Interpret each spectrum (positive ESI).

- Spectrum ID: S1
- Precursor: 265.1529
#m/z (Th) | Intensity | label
61.013 | 22 | 
72.082 | 348 | 
93.071 | 10 | 
103.053 | 37 | 
104.054 | 48 | 
107.049 | 12 | 
113.105 | 12 | 
116.071 | 28 | 
117.028 | 15 | 
120.080 | 1000 | C8H10N+
121.083 | 78 | 
131.046 | 41 | 
141.101 | 22 | 
145.027 | 119 | C9H5O2+
146.031 | 10 | 
146.056 | 13 | 
149.058 | 60 | C9H9O2+
166.086 | 195 | C9H12NO2+ (loss of C5H9NO)
167.086 | 16 | 
169.133 | 17 | 
177.053 | 114 | C10H9O3+ (loss of C4H12N2)
215.137 | 18 | 
ID: Likely formula C14H20N2O3 ([M+H]+, ion C14H21N2O3+). Confidence 0.77. RT = 116 s.
Possible structures for C14H20N2O3 [M+H]+ (probability): 0.28 Valylphenylalanine, CC(C)C(N)C(=O)NC(Cc1ccccc1)C(=O)O | 0.11 Feruloylputrescine, COc1cc(C=CC(=O)NCCCCN)ccc1O | 0.61 none of these

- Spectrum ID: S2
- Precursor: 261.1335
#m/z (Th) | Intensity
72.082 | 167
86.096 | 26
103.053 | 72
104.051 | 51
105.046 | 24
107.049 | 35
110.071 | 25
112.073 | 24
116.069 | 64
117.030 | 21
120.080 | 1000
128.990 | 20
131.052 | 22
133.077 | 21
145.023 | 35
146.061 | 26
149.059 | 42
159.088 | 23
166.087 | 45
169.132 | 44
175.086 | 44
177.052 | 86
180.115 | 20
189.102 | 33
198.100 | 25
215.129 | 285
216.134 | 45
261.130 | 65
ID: Precursor loses CH2O2 to 215.129. Small ions: 116.069 C5H10NO2+. Tentative formulas, best first: C13H17N4O2+ (score 0.45, explains 74%). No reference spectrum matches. RT = 119 s

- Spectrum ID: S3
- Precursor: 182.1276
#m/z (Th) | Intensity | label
79.057 | 48 | 
81.071 | 106 | C6H9+
82.069 | 58 | 
83.086 | 47 | C6H11+ (loss of C3H5N3O)
97.087 | 161 | 
98.096 | 251 | C6H12N+ (loss of C3H4N2O)
112.112 | 1000 | C7H14N+ (loss of C2H2N2O)
113.114 | 67 | 
126.091 | 78 | C7H12NO+ (loss of C2H4N2)
135.092 | 57 | C8H11N2+ (loss of CH5NO)
152.083 | 54 | 
154.135 | 48 | 
182.130 | 66 | 
ID: Tentative composition C9H16N3O+. Confidence 0.70. RT = 129 s

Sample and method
Source given for the study: food metagenome
Mass spectrometer: maXis
Preparation in this study: Standard ethanol extraction; C18 reversed-phase UHPLC; Bruker maXis Impact Q-TOF, positive polarity data-dependent MS/MS.
Method: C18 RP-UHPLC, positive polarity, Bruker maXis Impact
Material: spiced, cooked chicken in chicken biryani
Extract: ethanol
Dataset: GFOP - Food - Plate5 meat
MassIVE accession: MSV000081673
